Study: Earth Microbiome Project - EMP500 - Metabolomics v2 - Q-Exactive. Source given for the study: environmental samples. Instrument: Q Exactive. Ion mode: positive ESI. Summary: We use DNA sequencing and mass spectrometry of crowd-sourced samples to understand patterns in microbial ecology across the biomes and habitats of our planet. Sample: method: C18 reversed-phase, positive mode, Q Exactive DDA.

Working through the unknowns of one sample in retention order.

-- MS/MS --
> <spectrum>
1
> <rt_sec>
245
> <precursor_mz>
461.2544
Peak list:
126.022 | 100%
145.101 | 12% "C11H13+"
157.101 | 13% "C12H13+"
159.117 | 17% "C12H15+"
185.132 | 13% "C14H17+"
199.148 | 23% "C15H19+"
208.064 | 29% "C13H8N2O+•"
209.132 | 38% "C16H17+"
213.163 | 20% "C16H21+"
227.143 | 36% "C16H19O+"
227.178 | 14%
241.194 | 12% "C18H25+"
319.242 | 45% "C24H31+"
337.252 | 82% "C24H33O+"
Annotation: C27H33N4O3+; most likely C27H32N4O3 as [M+H]+. No structure assigned. This scan alone may not settle the call.

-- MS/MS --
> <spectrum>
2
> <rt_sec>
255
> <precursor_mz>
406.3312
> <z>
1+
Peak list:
81.070 | 7% "C6H9+"
95.085 | 6% "C7H11+"
105.070 | 5% "C8H9+"
107.086 | 7% "C8H11+"
109.101 | 9% "C8H13+"
121.101 | 6% "C9H13+"
147.117 | 7% "C11H15+"
149.096 | 32% "C10H13O+"
149.133 | 6% "C11H17+"
215.180 | 5% "C16H23+"
357.279 | 16% "C24H37O2+ loss of CH7NO"
370.280 | 6%
388.285 | 16%
406.332 | 100% "precursor"
Annotation: Ion formula probably C25H44NO3+.

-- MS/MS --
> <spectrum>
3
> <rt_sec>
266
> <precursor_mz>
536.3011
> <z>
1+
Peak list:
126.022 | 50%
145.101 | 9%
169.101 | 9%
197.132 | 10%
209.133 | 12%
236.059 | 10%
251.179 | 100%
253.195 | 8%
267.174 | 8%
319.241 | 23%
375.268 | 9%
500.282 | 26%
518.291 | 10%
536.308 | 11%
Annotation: Mass differences fit H2O to 518.291. Fragments with one fitting formula: 169.101 C13H13+, 145.101 C11H13+. Tentative formulas, best first: C27H47NNaO6S+ 0.46.

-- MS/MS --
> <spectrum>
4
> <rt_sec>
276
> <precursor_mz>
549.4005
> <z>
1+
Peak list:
60.056 | 3%
70.065 | 8% "C4H8N+"
104.107 | 4% "C5H14NO+"
112.087 | 4% "C5H10N3+"
115.086 | 4% "C5H11N2O+"
116.071 | 4% "C5H10NO2+"
158.092 | 13% "C6H12N3O2+"
175.119 | 18% "C6H15N4O2+"
184.073 | 4%
339.268 | 2% "C24H35O+"
388.286 | 2% "C24H38NO3+"
496.357 | 3%
531.387 | 3%
549.402 | 100% "precursor"
Annotation: [M+H]+ of C30H52N4O5; probably Arg-UDCA, CC(CCC(=O)NC(CCCNC(=N)N)C(=O)O)C1CCC2C3C(O)CC4CC(O)CCC4(C)C3CCC12C or a near isomer. Class: Steroids and steroid derivatives.
Structure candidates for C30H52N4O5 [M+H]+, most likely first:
Arg-DCA, CC(CCC(=O)NC(CCCNC(=N)N)C(=O)O)C1CCC2C3CCC4CC(O)CCC4(C)C3CC(O)C12C 10%
Arg-UDCA, CC(CCC(=O)NC(CCCNC(=N)N)C(=O)O)C1CCC2C3C(O)CC4CC(O)CCC4(C)C3CCC12C 8%
none of these 82%

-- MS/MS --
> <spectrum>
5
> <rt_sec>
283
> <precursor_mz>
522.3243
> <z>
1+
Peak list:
97.101 | 21% "C7H13+"
107.085 | 20% "C8H11+"
126.022 | 82% "C2H8NO3S+"
145.101 | 63% "C11H13+"
148.004 | 100%
159.117 | 40% "C12H15+"
171.117 | 26% "C13H15+"
199.148 | 21% "C15H19+"
227.179 | 20% "C17H23+"
241.195 | 21% "C18H25+"
253.195 | 33% "C19H25+"
379.299 | 60% "C27H39O+"
486.265 | 30%
504.317 | 89%
Annotation: C29H48NO5S+; most likely C29H51NO7S as [M+H-2H2O]+. No structure assigned. Class: Steroids and steroid derivatives. This scan alone may not settle the call.
Structure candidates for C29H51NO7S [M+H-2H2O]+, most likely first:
CC(CCC(O)C(C)C(=O)NCCS(=O)(=O)O)C1CCC2C3C(O)CC4CC(O)CCC4(C)C3CCC12C (in silico) 10%
none of these 90%

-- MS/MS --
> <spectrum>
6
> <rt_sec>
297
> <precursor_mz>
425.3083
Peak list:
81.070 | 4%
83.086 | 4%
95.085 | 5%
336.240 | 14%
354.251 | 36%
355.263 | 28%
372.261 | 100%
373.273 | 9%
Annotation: The ion is C24H42NO5+. The selected precursor is its M+1 isotope peak.

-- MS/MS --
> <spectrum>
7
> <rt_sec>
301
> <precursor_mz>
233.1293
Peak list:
81.070 | 90% "C6H9+"
95.085 | 69% "C7H11+"
105.070 | 93% "C8H9+"
119.085 | 70% "C9H11+"
121.101 | 72% "C9H13+"
131.085 | 78% "C10H11+"
145.101 | 89% "C11H13+ loss of C2H4N2O2"
147.117 | 72% "C11H15+ loss of C2H2N2O2"
159.117 | 78% "C12H15+ loss of CH2N2O2"
173.132 | 100%
175.111 | 87% "C12H15O+ loss of CH2N2O"
187.148 | 81%
215.143 | 99%
233.129 | 75% "precursor"
Annotation: Ion formula probably C13H17N2O2+. This scan alone may not settle the call.

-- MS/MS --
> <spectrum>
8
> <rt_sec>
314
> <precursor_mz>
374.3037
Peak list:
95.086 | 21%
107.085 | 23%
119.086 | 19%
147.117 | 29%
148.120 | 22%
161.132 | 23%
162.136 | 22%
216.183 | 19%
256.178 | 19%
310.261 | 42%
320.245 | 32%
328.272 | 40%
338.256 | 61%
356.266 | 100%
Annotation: Ion formula probably C24H40NO2+. This scan alone may not settle the call. Much of the strong signal is not assigned to this ion.

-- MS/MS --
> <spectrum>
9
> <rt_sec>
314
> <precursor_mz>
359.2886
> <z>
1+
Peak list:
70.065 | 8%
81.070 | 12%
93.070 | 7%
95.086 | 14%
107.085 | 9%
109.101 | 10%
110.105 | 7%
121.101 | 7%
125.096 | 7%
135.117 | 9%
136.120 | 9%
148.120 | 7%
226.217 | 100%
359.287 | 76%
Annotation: Fragments with one fitting formula: 135.117 C10H15+, 125.096 C8H13O+, 121.101 C9H13+, 109.101 C8H13+, 107.085 C8H11+, 95.086 C7H11+, 93.070 C7H9+, 81.070 C6H9+, 70.065 C4H8N+.

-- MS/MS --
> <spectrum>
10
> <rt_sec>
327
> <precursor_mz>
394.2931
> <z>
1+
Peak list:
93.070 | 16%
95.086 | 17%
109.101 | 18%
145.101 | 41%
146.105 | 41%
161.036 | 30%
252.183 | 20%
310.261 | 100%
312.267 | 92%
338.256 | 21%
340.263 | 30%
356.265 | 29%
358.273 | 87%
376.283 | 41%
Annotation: Mass differences fit H2O to 376.283, 2 H2O to 358.273. Fragments with one fitting formula: 145.101 C11H13+, 109.101 C8H13+, 95.086 C7H11+, 93.070 C7H9+.

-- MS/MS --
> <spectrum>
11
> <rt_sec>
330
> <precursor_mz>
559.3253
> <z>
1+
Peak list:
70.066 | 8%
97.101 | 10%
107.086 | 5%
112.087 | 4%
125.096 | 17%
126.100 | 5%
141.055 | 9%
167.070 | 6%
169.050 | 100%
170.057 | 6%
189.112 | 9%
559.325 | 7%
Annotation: Fragments with one fitting formula: 169.050 C8H9O4+, 167.070 C9H11O3+, 141.055 C7H9O3+, 125.096 C8H13O+, 97.101 C7H13+, 70.066 C4H8N+.

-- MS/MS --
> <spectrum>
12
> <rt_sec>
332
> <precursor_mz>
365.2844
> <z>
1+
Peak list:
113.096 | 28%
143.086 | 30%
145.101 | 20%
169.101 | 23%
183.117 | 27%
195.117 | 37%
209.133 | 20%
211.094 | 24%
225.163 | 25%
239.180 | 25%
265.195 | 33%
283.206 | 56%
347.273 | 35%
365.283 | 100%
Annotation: Mass differences fit H2O to 347.273. Fragments with one fitting formula: 169.101 C13H13+, 145.101 C11H13+, 143.086 C11H11+, 113.096 C7H13O+.

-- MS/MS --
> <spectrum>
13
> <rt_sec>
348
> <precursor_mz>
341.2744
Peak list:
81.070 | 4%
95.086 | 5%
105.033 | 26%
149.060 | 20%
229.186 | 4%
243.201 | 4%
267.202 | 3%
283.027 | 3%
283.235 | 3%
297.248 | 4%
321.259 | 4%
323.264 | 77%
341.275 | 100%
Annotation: Mass differences fit H2O to 323.264. Fragments with one fitting formula: 95.086 C7H11+, 81.070 C6H9+.

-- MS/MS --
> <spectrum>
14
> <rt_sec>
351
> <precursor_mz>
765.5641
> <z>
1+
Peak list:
95.085 | 7% "C7H11+"
121.101 | 8% "C9H13+"
135.117 | 9% "C10H15+"
161.132 | 8% "C12H17+"
175.148 | 7% "C13H19+"
195.138 | 7% "C12H19O2+"
215.179 | 8% "C16H23+"
321.258 | 8% "C24H33+"
337.253 | 23% "C24H33O+"
339.267 | 14% "C24H35O+"
355.263 | 52% "C24H35O2+"
356.267 | 10%
357.278 | 100% "C24H37O2+"
373.274 | 16% "C24H37O3+"
Annotation: Ion formula probably C48H77O7+. Another ion of the same compound would help confirm this.

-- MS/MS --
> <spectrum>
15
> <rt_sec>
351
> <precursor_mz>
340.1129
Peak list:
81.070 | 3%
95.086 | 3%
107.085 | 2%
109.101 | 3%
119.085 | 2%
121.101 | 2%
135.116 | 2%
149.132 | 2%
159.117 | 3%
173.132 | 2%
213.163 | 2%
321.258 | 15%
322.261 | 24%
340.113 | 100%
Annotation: Fragments with one fitting formula: 159.117 C12H15+, 135.116 C10H15+, 121.101 C9H13+, 119.085 C9H11+, 109.101 C8H13+, 107.085 C8H11+, 95.086 C7H11+, 81.070 C6H9+.

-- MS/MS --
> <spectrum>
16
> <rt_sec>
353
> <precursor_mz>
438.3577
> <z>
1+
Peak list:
81.070 | 23% "C6H9+"
95.086 | 24% "C7H11+"
107.085 | 13% "C8H11+"
109.101 | 19% "C8H13+"
113.096 | 36% "C7H13O+"
133.102 | 19% "C10H13+"
159.117 | 19% "C12H15+"
187.148 | 18% "C14H19+"
213.164 | 14% "C16H21+"
239.179 | 14% "C18H23+"
295.243 | 19%
349.290 | 55% "C26H37+ loss of H11NO4"
367.299 | 100% "C26H39O+ loss of H9NO3"
385.308 | 59%
Annotation: [M+NH4]+ of C26H44O4; a weak lead is CCC(=O)CCC(C)C1CCC2C3C(O)CC4CC(O)CCC4(C)C3CC(O)C12C or something close to it. Class: Steroids and steroid derivatives.
Structure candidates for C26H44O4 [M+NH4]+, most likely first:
CCC(=O)CCC(C)C1CCC2C3C(O)CC4CC(O)CCC4(C)C3CC(O)C12C 40%
CC(C=O)CC(C)C1CCC2C3C(O)C(C)C4CC(O)CCC4(C)C3CC(O)C12C 7%
CC(=O)CCC(C)C1CCC2C3C(O)CC4(C)CC(O)CCC4(C)C3CC(O)C12C 4%
CCC(=O)CCC(C)C1CCC2C3CC(O)C4CC(O)CCC4(C)C3CC(O)C12C 4%
none of these 45%

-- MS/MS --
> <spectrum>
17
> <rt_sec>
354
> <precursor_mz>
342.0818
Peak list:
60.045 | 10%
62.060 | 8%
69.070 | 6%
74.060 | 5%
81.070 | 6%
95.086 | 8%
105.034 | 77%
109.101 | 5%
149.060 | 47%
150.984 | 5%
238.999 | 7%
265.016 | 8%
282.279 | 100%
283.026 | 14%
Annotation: Fragments with one fitting formula: 109.101 C8H13+, 95.086 C7H11+, 81.070 C6H9+, 74.060 C3H8NO+, 69.070 C5H9+, 62.060 C2H8NO+, 60.045 C2H6NO+.

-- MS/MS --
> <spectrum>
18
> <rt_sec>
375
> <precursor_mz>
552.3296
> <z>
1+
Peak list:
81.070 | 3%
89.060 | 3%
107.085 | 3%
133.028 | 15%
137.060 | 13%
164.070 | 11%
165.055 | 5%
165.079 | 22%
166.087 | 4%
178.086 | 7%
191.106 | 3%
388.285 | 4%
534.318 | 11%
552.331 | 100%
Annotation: Mass differences fit H2O to 534.318. Tentative formulas, best first: C26H51NO9P+ 0.81; C31H47NNaO6+ 0.14. If right, neutral C26H50NO9P, [M+H]+. If C26H51NO9P+: fragments: 534.318 C26H49NO8P+, 388.285 C24H38NO3+, 191.106 C12H15O2+, 178.086 C10H12NO2+, 166.087 C9H12NO2+, 165.055 C9H9O3+, 164.070 C9H10NO2+, 137.060 C8H9O2+, 133.028 C8H5O2+, 107.085 C8H11+, 89.060 C4H9O2+, 81.070 C6H9+.

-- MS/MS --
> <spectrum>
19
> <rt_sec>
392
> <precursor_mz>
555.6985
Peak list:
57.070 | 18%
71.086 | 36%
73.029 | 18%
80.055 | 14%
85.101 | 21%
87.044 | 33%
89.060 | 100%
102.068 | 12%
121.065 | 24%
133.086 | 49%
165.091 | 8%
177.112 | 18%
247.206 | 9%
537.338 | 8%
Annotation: Fragments with one fitting formula: 165.091 C10H13O2+, 133.086 C6H13O3+, 121.065 C8H9O+, 89.060 C4H9O2+, 87.044 C4H7O2+, 85.101 C6H13+, 73.029 C3H5O2+, 71.086 C5H11+, 57.070 C4H9+.

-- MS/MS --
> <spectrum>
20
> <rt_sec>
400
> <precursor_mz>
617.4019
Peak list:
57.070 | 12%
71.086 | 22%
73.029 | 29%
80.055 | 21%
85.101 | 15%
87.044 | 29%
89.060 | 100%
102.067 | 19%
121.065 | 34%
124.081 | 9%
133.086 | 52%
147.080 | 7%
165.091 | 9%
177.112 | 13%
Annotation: Fragments with one fitting formula: 133.086 C6H13O3+, 121.065 C8H9O+, 89.060 C4H9O2+, 87.044 C4H7O2+, 85.101 C6H13+, 73.029 C3H5O2+, 71.086 C5H11+, 57.070 C4H9+. Tentative formulas, best first: C34H58NaO8+ 0.13.

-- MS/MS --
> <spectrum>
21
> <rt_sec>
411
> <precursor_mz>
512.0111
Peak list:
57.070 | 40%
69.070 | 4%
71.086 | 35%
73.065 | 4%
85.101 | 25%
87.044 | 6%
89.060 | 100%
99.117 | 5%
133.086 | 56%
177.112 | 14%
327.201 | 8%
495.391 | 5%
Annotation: Fragments with one fitting formula: 133.086 C6H13O3+, 89.060 C4H9O2+, 87.044 C4H7O2+, 85.101 C6H13+, 71.086 C5H11+, 57.070 C4H9+.

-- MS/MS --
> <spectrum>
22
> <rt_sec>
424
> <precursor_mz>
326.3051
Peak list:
60.045 | 65% "C2H6NO+"
67.055 | 18% "C5H7+"
69.070 | 9% "C5H9+"
81.070 | 22% "C6H9+"
83.086 | 10% "C6H11+"
89.060 | 18%
95.085 | 25% "C7H11+"
97.101 | 7% "C7H13+"
109.101 | 11% "C8H13+"
133.086 | 7%
266.284 | 30% "C18H36N+ loss of C2H4O2"
284.294 | 22% "C18H38NO+ loss of C2H2O"
308.294 | 15% "C20H38NO+ loss of H2O"
326.305 | 100% "precursor"
Annotation: Likely the lipid Cer 20:0;O2 (C20H41NO3, [M+H-H2O]+).

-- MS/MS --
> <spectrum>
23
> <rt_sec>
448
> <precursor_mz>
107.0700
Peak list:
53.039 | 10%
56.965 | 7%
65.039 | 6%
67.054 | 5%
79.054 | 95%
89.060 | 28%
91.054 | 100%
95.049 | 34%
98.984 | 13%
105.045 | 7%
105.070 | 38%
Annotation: The ion is C4H11O3+. This scan alone may not settle the call.

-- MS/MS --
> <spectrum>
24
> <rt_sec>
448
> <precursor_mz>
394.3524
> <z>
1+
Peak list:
57.070 | 31% "C4H9+"
71.086 | 28% "C5H11+"
72.089 | 8%
85.101 | 18% "C6H13+"
89.060 | 100%
90.063 | 38%
91.064 | 13%
133.086 | 38%
134.089 | 26%
135.090 | 15%
195.122 | 34% "C8H19O5+"
196.126 | 47%
197.127 | 37%
379.335 | 19%
Annotation: [M+NH4]+ of C21H44O5; a weak lead is 2-[2-[2-(2-tridecoxyethoxy)ethoxy]ethoxy]ethanol, CCCCCCCCCCCCCOCCOCCOCCOCCO or something close to it. Class: Organooxygen compounds.
Structure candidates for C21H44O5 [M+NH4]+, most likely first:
2-[2-[2-(2-tridecoxyethoxy)ethoxy]ethoxy]ethanol, CCCCCCCCCCCCCOCCOCCOCCOCCO 40%
2-[2-[2-[2-(11-methyldodecoxy)ethoxy]ethoxy]ethoxy]ethanol, CC(C)CCCCCCCCCCOCCOCCOCCOCCO 3%
none of these 57%

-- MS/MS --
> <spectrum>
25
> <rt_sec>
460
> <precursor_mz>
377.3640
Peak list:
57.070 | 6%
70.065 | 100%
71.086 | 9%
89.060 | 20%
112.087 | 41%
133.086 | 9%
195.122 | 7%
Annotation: Fragments with one fitting formula: 133.086 C6H13O3+, 112.087 C5H10N3+, 89.060 C4H9O2+, 71.086 C5H11+, 70.065 C4H8N+, 57.070 C4H9+. Tentative formulas, best first: C23H45N4+ 0.46.

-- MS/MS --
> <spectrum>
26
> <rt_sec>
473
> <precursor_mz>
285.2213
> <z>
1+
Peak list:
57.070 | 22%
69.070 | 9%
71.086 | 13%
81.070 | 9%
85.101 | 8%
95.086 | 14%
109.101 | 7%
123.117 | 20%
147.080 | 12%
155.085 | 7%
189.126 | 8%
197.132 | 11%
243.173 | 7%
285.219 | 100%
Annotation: Tentative formulas, best first: C20H29O+ 0.77. If C20H29O+: peaks explained: 197.132 C15H17+, 189.126 C13H17O+, 155.085 C12H11+, 147.080 C10H11O+, 123.117 C9H15+, 109.101 C8H13+, 95.086 C7H11+, 85.101 C6H13+, 81.070 C6H9+, 71.086 C5H11+, 69.070 C5H9+, 57.070 C4H9+.

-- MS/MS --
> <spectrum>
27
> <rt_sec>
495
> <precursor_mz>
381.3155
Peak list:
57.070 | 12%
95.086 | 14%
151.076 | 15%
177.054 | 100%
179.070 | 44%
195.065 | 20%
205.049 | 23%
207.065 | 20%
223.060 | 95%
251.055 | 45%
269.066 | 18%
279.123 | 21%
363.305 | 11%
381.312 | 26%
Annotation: The ion is C27H41O+. This scan alone may not settle the call. Much of the strong signal is not assigned to this ion.

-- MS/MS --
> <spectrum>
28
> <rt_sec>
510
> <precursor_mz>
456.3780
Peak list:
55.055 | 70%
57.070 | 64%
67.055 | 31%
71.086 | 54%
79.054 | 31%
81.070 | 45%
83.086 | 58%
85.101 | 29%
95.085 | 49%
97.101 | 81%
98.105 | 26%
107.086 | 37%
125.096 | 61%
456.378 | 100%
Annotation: Ion formula probably C27H51O5+. The selected precursor is its M+1 isotope peak.

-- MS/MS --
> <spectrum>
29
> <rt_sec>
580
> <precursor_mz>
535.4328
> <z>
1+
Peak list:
78.006 | 5%
188.887 | 7%
199.068 | 6%
223.131 | 100% "C11H20NaO3+"
285.213 | 6%
525.733 | 7%
535.432 | 17% "precursor"
Annotation: Ion formula probably C31H60NaO5+.
